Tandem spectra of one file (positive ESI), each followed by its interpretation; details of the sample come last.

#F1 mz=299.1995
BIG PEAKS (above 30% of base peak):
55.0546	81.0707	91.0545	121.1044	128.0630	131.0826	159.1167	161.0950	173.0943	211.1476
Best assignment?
Composition C20H27O2+; not identified further. Retention time: 893 s.

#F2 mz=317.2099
BIG PEAKS (above 30% of base peak):
55.0540 [C4H7+]	69.0327 [C4H5O+]	81.0703 [C6H9+]	93.0695 [C7H9+]	105.0683	107.0847 [C8H11+]	173.0944	173.1310	175.1107	215.1423 [C15H19O+]
Which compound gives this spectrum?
Ion C20H29O3+, likely [M+H]+ of C20H28O3; structure open. Estimated probability 0.78. Retention time: 893 s.
Candidates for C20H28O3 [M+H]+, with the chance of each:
0.31 hydroxyretinoate, CC(C=CC1=C(C)C(O)CCC1(C)C)=CC=CC(C)=CC(=O)O
0.69 none of these

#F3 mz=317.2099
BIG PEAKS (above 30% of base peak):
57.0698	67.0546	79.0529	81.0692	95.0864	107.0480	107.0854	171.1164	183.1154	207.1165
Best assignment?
Composition C20H29O3+; not identified further. Retention time: 899 s.

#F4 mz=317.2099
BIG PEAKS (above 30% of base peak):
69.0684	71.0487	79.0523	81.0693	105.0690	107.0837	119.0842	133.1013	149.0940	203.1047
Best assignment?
Ion C20H29O3+, likely [M+H]+ of C20H28O3; structure open. Much of the strong signal is not assigned to this ion. Retention time: 897 s.

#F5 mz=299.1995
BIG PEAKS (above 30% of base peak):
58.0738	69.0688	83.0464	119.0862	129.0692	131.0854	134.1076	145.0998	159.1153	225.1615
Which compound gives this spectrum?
Tentative composition C20H27O2+. Retention time: 901 s.

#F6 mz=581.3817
BIG PEAKS (above 30% of base peak):
57.0702 [C4H9+]	173.0951	209.0973	233.1313	235.1480 [C18H19+]	237.0919 [C16H13O2+]	251.1432 [C18H19O+]	279.1362	307.1320 [C20H19O3+]	325.1410
Best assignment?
Tentative composition C36H53O6+. Estimated probability 0.72. Retention time: 902 s.

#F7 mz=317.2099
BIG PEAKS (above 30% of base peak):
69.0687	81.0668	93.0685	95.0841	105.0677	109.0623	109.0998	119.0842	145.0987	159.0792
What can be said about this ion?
Composition C20H29O3+; not identified further. Much of the strong signal is not assigned to this ion. Retention time: 900 s.

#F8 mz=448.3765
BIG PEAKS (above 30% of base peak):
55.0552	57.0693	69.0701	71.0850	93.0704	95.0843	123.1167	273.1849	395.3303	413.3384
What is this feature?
Tentative composition C28H50NO3+. Retention time: 894 s.

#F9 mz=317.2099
BIG PEAKS (above 30% of base peak):
69.0704 [C5H9+]	77.0402	79.0556	81.0709	107.0860 [C8H11+]	109.1005 [C8H13+]	121.1019 [C9H13+]	157.1003 [C12H13+]	159.0817	175.1120 [C12H15O+]
Annotation?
Ion C20H29O3+, likely [M+H]+ of C20H28O3; structure open. Estimated probability 0.75. Retention time: 892 s.

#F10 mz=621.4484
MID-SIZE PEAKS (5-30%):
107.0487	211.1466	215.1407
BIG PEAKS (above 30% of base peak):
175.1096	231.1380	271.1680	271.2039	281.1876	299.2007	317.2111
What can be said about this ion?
Not annotated. Retention time: 894 s.

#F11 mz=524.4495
MID-SIZE PEAKS (5-30%):
73.0647 [C4H9O+]	83.0836	87.0424	97.1008 [C7H13+]	133.0835	177.1103
BIG PEAKS (above 30% of base peak):
45.0329 [C2H5O+]	57.0697 [C4H9+]	71.0845	89.0593
Annotation?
Ion C28H62NO7+, likely [M+NH4]+ of C28H58O7; structure open. Estimated probability 0.89. Retention time: 901 s.
Candidates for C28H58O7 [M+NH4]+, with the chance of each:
0.47 CCCCCCCCCCCCCCCCOCCOCCOCCOCCOCCOCCO
0.53 none of these

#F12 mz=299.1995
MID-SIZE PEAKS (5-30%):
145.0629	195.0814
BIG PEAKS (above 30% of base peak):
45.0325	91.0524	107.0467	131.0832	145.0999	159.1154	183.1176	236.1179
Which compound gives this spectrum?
Tentative composition C20H27O2+. Much of the strong signal is not assigned to this ion. Retention time: 906 s.

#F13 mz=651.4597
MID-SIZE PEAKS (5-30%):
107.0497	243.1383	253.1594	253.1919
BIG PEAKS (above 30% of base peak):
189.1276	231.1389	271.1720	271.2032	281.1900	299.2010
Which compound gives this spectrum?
Low-mass fragments fit 107.0497 C7H7O+. Retention time: 897 s.

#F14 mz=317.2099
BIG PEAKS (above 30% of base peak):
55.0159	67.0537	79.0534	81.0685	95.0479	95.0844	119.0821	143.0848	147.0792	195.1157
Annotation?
Composition C20H29O3+; not identified further. Retention time: 902 s.

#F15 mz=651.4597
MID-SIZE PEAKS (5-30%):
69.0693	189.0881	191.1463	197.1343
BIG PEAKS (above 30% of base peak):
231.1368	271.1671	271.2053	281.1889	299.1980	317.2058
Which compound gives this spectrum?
Low-mass fragments fit 69.0693 C5H9+. Retention time: 902 s.

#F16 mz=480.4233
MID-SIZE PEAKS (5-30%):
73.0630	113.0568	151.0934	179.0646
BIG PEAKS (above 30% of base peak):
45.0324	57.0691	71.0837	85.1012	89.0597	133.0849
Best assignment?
Low-mass fragments fit 89.0597 C4H9O2+, 85.1012 C6H13+. Retention time: 905 s.

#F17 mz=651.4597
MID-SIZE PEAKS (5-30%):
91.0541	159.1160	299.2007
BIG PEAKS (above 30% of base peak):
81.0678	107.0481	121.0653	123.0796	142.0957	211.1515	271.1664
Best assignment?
Low-mass fragments fit 121.0653 C8H9O+, 91.0541 C7H7+. Retention time: 903 s.

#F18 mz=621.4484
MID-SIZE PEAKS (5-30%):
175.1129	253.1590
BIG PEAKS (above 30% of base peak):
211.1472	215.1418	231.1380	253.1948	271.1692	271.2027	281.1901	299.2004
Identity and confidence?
Unknown. Retention time: 895 s.

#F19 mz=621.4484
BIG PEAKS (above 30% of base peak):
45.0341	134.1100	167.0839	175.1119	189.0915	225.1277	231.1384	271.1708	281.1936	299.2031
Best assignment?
Low-mass fragments fit 45.0341 C2H5O+. Retention time: 897 s.

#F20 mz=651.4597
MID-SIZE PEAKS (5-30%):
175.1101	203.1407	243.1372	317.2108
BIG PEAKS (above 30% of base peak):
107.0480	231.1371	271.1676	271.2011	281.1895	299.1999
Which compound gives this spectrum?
No annotation. Retention time: 899 s.

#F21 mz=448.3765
BIG PEAKS (above 30% of base peak):
69.0696 [C5H9+]	85.1004 [C6H13+]	97.1000	121.0643 [C8H9O+]	131.0832	139.0746 [C8H11O2+]	145.1012 [C11H13+]	147.1163 [C11H15+]	273.1867	413.3424 [C28H45O2+ (H2O + NH3 lost)]
Annotation?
Tentative composition C28H50NO3+. Estimated probability 0.62. Retention time: 895 s.
Candidates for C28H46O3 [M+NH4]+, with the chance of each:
0.07 C=C1C(=CC=C2CCCC3(C)C2CCC3C(C)CCCC(C)(C)O)CC(O)CC1CO
0.07 C=C1C(=CC=C2CCCC3(C)C2CCC3C(C)CCCCC(C)(C)O)CC(O)CC1O
0.07 C=C1C(O)CC(=CC=C2CCCC3(C)C2CCC3C(C)C(C)CCC(C)(C)O)CC1O
0.05 C=C1C(=CC=C2CCCC3(C)C2CCC3C(C)CCCC(C)(O)CC)CC(O)CC1O
0.74 none of these

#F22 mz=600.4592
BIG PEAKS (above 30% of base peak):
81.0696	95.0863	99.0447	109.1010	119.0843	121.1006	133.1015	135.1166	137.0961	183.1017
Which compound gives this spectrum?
Low-mass fragments fit 137.0961 C9H13O+, 135.1166 C10H15+, 133.1015 C10H13+, 121.1006 C9H13+, 109.1010 C8H13+, 99.0447 C5H7O2+, 95.0863 C7H11+, 81.0696 C6H9+. Retention time: 907 s.

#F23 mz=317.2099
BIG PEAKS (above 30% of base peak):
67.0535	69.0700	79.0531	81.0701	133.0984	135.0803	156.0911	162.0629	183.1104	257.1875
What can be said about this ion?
Composition C20H29O3+; not identified further. Retention time: 906 s.

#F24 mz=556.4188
MID-SIZE PEAKS (5-30%):
83.0843	105.0685	109.0984	121.1009 [C9H13+]	187.0750 [C12H11O2+]	193.1217 [C12H17O2+]
BIG PEAKS (above 30% of base peak):
89.0597	163.1092	209.1169 [C12H17O3+]	313.2731 [C19H37O3+]
What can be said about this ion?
Tentative composition C31H58NO7+. Estimated probability 0.59. Retention time: 905 s.

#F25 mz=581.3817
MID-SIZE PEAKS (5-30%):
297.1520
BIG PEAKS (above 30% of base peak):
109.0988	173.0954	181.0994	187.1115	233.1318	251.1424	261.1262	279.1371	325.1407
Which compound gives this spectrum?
No annotation. Retention time: 901 s.

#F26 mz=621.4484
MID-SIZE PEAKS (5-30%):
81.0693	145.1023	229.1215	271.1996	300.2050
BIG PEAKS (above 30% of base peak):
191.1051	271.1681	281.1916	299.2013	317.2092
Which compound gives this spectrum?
Low-mass fragments fit 81.0693 C6H9+. Retention time: 907 s.

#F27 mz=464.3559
SMALL PEAKS (below 5%):
73.0289	99.0400	260.1252
MID-SIZE PEAKS (5-30%):
99.1149	147.1161 [C11H15+]	172.1422	183.0659 [C9H11O4+]	227.1389
BIG PEAKS (above 30% of base peak):
57.0699 [C4H9+]	171.1386 [C10H19O2+]
Which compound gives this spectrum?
Likely Tetraethylene glycol di(2-ethylhexanoate), CCCCC(CC)C(=O)OCCOCCOCCOCCOC(=O)C(CC)CCCC (C24H46O7, [M+NH4]+). Estimated probability 0.88. Retention time: 907 s.
Candidates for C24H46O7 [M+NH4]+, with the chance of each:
0.88 Tetraethylene glycol di(2-ethylhexanoate), CCCCC(CC)C(=O)OCCOCCOCCOCCOC(=O)C(CC)CCCC
0.12 none of these

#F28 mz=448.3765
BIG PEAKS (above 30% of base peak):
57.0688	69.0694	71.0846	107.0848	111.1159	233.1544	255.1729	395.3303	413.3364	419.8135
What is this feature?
Ion C28H50NO3+, likely [M+NH4]+ of C28H46O3; structure open. Retention time: 893 s.

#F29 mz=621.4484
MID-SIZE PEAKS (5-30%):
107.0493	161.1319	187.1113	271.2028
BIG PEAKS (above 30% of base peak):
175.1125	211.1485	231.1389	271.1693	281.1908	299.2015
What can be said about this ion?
Low-mass fragments fit 161.1319 C12H17+, 107.0493 C7H7O+. Retention time: 895 s.

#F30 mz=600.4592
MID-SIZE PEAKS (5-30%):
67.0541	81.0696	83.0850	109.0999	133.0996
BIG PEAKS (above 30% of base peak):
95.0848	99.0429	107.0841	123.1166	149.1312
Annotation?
Tentative composition C37H62NO5+. Retention time: 905 s.

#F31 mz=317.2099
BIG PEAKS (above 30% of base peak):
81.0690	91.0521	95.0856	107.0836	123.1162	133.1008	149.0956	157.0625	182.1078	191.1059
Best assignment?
Composition C20H29O3+; not identified further. Retention time: 905 s.

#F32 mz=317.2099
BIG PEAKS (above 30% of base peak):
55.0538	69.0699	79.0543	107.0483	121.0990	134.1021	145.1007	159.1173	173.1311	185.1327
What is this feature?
Ion C20H29O3+, likely [M+H]+ of C20H28O3; structure open. Retention time: 901 s.

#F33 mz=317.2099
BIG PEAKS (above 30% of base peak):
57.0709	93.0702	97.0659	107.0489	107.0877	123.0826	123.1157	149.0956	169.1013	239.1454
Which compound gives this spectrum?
Composition C20H29O3+; not identified further. Retention time: 898 s.

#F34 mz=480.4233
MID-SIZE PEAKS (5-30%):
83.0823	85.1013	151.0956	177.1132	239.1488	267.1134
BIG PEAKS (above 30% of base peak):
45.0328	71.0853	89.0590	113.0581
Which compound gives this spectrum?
Low-mass fragments fit 85.1013 C6H13+, 71.0853 C5H11+, 45.0328 C2H5O+. Retention time: 906 s.

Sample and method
Species: Sandwithia guyanensis
Acquired on: 6520 Quadrupole Time-of-Flight LC/MS
Preparation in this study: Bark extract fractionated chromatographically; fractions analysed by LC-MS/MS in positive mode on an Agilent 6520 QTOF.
Fraction: F9
Material: bark
Data set: Sandwithia guyanensis extract and fractions
Accession: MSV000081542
